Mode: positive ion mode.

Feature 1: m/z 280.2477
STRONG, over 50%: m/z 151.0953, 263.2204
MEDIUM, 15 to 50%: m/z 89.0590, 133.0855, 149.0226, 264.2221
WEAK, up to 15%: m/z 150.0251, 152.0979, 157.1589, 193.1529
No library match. Formula: undetermined. Losses from the precursor: NH3 to 263.2204. Eluted at 326 s.

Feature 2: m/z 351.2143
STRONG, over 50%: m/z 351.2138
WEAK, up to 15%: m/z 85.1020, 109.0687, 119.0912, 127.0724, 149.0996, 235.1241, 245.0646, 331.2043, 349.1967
Best ion formula, uncertain: C18H32NaO5+. This ion alone may not settle the call. Eluted at 320 s.

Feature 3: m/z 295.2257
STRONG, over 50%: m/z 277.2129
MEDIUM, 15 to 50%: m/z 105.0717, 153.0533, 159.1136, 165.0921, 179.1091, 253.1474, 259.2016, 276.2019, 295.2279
The ion is C18H31O3+. A better scan would help confirm this. Eluted at 320 s.

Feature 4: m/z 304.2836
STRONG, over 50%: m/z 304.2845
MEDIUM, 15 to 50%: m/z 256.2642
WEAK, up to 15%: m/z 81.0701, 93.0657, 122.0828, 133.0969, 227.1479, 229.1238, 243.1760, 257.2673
Best ion formula, uncertain: C17H38NO3+. A better scan would help confirm this. Eluted at 320 s.

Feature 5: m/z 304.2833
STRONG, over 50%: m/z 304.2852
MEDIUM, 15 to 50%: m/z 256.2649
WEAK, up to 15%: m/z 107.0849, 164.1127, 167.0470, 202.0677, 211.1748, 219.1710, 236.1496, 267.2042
Best ion formula, uncertain: C17H38NO3+. A better scan would help confirm this. Eluted at 319 s.

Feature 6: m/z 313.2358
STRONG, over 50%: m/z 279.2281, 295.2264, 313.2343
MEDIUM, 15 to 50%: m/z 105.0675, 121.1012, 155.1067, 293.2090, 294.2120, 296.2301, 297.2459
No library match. Formula: undetermined. Fragments with one fitting formula: 121.1012 C9H13+. Eluted at 337 s.

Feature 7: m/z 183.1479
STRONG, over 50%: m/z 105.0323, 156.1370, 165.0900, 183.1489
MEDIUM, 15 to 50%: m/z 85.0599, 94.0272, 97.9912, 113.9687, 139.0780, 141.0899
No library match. Formula: undetermined. Losses from the precursor: HCN to 156.1370. Eluted at 338 s.

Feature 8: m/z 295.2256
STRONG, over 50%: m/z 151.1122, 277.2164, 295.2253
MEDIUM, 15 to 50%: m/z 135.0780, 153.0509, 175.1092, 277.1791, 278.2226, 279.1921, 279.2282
The ion is C18H31O3+. A better scan would help confirm this. Some main peaks are unassigned, so the spectrum may be mixed. Eluted at 322 s.

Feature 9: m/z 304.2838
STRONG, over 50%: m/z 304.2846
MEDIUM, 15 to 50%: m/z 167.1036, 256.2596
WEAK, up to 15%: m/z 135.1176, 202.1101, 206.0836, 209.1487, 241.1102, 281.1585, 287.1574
Best ion formula, uncertain: C17H38NO3+. A better scan would help confirm this. Some main peaks are unassigned, so the spectrum may be mixed. Eluted at 324 s.

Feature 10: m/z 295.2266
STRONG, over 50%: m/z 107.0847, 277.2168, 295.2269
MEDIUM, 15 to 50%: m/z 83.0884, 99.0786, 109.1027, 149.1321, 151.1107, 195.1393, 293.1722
The ion is C18H31O3+. Eluted at 338 s.

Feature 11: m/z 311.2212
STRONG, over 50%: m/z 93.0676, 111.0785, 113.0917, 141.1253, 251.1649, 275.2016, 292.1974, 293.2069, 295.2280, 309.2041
Best ion formula, uncertain: C18H31O4+. Some main peaks are unassigned, so the spectrum may be mixed. Eluted at 324 s.

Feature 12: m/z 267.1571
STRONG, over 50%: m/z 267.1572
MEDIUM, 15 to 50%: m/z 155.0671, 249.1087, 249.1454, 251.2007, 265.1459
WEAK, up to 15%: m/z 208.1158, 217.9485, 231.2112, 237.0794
Best ion formula, uncertain: C13H24NaO4+. Eluted at 342 s.

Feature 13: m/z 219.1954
STRONG, over 50%: m/z 89.0594, 107.0692 [C4H11O3+]
MEDIUM, 15 to 50%: m/z 157.1577 [C10H21O+], 161.1280
WEAK, up to 15%: m/z 91.0381 [C3H7O3+], 158.0804, 172.0979, 209.0883, 215.0319, 219.1918
Likely formula C12H26O3 ([M+H]+, ion C12H27O3+). Eluted at 323 s.
Possible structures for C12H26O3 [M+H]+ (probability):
  1-methoxy-3-octoxypropan-2-ol, CCCCCCCCOCC(O)COC, p=13%
  2-(2-octoxyethoxy)ethanol, CCCCCCCCOCCOCCO, p=6%
  2-[2-(6-methylheptoxy)ethoxy]ethanol, CC(C)CCCCCOCCOCCO, p=4%
  not listed, p=77%

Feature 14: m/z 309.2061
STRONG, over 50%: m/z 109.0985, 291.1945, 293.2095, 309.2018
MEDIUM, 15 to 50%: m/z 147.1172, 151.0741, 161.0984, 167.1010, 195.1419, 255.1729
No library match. Formula: undetermined. Losses from the precursor: H2O to 291.1945, 3 H2O to 255.1729. Fragments with one fitting formula: 147.1172 C11H15+. Eluted at 343 s.

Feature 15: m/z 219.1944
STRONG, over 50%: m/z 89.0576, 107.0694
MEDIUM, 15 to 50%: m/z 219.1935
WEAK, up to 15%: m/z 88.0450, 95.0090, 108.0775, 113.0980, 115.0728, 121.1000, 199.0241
The ion is C12H27O3+. A better scan would help confirm this. Some main peaks are unassigned, so the spectrum may be mixed. Eluted at 322 s.

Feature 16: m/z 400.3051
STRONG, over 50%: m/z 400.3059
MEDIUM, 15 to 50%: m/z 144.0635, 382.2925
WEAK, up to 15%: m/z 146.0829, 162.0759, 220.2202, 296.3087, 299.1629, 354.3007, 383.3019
Best ion formula, uncertain: C22H42NO5+. A better scan would help confirm this. Eluted at 347 s.

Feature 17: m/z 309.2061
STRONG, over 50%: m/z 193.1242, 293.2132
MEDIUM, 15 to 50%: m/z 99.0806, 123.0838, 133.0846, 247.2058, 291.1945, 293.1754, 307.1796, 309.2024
The ion is C18H29O4+. Some main peaks are unassigned, so the spectrum may be mixed. Eluted at 342 s.

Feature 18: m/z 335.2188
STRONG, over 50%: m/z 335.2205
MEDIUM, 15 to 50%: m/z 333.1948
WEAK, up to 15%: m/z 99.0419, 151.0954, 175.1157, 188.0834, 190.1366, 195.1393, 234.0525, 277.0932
Best ion formula, uncertain: C18H32NaO4+. A better scan would help confirm this. Eluted at 340 s.

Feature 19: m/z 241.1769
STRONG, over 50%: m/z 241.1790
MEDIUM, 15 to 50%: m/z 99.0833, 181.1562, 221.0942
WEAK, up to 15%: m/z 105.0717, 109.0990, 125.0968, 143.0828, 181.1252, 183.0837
Likely formula C12H26O3 ([M+Na]+, ion C12H26NaO3+). Some main peaks are unassigned, so the spectrum may be mixed. Eluted at 326 s.

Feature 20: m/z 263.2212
STRONG, over 50%: m/z 151.0957 [C6H15O4+], 263.2227 [C14H31O4+ precursor]
MEDIUM, 15 to 50%: m/z 89.0595, 133.0864
WEAK, up to 15%: m/z 107.0690, 113.1304, 121.0979, 134.0897, 152.0973, 157.1568
Likely formula C14H30O4 ([M+H]+, ion C14H31O4+). A better scan would help confirm this. Eluted at 324 s.
Possible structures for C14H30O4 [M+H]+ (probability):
  2-[2-(2-octoxyethoxy)ethoxy]ethanol, CCCCCCCCOCCOCCOCCO, p=31%
  2-[2-[2-(2-ethylhexoxy)ethoxy]ethoxy]ethanol, CCCCC(CC)COCCOCCOCCO, p=3%
  not listed, p=66%

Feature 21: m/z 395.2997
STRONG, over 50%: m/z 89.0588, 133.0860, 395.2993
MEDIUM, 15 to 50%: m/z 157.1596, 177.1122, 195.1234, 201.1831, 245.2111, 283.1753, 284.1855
Best ion formula, uncertain: C20H43O7+. A better scan would help confirm this. Eluted at 333 s.

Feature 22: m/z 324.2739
STRONG, over 50%: m/z 307.2475 [C16H35O5+]
MEDIUM, 15 to 50%: m/z 195.1225 [C8H19O5+], 308.2510
WEAK, up to 15%: m/z 89.0589 [C4H9O2+], 133.0847, 177.1113 [C8H17O4+], 196.1262, 201.1865, 263.2161, 309.2550
Likely formula C16H34O5 ([M+NH4]+, ion C16H38NO5+). A better scan would help confirm this. Eluted at 327 s.
Possible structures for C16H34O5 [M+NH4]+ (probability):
  CCCCCCCCOCCOCCOCCOCCO, p=33%
  not listed, p=67%

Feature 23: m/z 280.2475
STRONG, over 50%: m/z 151.0956 [C6H15O4+], 263.2209 [C14H31O4+]
MEDIUM, 15 to 50%: m/z 89.0591, 111.1150, 133.0842, 149.0229, 163.1112, 264.2223
WEAK, up to 15%: m/z 137.1317 [C10H17+], 167.0058
Best ion formula, uncertain: C14H34NO4+. A better scan would help confirm this. Eluted at 327 s.

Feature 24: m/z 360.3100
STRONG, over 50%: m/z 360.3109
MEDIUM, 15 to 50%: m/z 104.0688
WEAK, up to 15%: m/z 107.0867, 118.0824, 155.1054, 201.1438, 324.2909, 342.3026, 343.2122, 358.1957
Best ion formula, uncertain: C20H42NO4+. A better scan would help confirm this. Eluted at 325 s.

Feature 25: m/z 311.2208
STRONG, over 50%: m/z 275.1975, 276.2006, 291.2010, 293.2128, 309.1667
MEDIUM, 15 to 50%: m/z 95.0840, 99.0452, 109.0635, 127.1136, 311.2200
Best ion formula, uncertain: C18H31O4+. Some main peaks are unassigned, so the spectrum may be mixed. Eluted at 319 s.

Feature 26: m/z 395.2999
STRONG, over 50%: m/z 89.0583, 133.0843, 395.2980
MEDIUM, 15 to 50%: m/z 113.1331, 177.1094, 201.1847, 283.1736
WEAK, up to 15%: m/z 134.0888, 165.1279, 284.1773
Best ion formula, uncertain: C20H43O7+. A better scan would help confirm this. Eluted at 331 s.

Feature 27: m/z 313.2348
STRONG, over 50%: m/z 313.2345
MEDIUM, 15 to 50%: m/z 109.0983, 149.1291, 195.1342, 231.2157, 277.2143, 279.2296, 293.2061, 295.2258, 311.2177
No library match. Formula: undetermined. Losses from the precursor: 2 H2O to 277.2143. Eluted at 340 s.

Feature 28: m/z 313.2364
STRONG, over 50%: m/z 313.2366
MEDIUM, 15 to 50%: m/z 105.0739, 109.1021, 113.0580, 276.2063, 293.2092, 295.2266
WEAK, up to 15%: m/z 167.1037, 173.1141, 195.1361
Best ion formula, uncertain: C18H33O4+. A better scan would help confirm this. Eluted at 338 s.

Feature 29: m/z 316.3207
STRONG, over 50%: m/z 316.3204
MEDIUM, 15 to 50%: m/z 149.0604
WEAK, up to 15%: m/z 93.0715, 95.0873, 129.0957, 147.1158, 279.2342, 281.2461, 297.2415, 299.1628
Best ion formula, uncertain: C19H42NO2+. A better scan would help confirm this. Eluted at 345 s.

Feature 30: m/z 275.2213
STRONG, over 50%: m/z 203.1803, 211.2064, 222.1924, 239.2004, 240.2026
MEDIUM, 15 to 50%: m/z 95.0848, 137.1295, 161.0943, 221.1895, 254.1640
Best ion formula, uncertain: C15H31O4+. Some main peaks are unassigned, so the spectrum may be mixed. Eluted at 318 s.

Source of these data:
Listed for the study as a whole: Homo sapiens, environmental samples
Instrument: maXis
Study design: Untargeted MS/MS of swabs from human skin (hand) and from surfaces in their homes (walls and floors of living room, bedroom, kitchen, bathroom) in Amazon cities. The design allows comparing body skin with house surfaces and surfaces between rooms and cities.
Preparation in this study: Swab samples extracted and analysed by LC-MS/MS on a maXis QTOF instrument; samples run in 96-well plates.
Sample metadata: material: house wall surface
Data set: Amazon skin and environmental samples
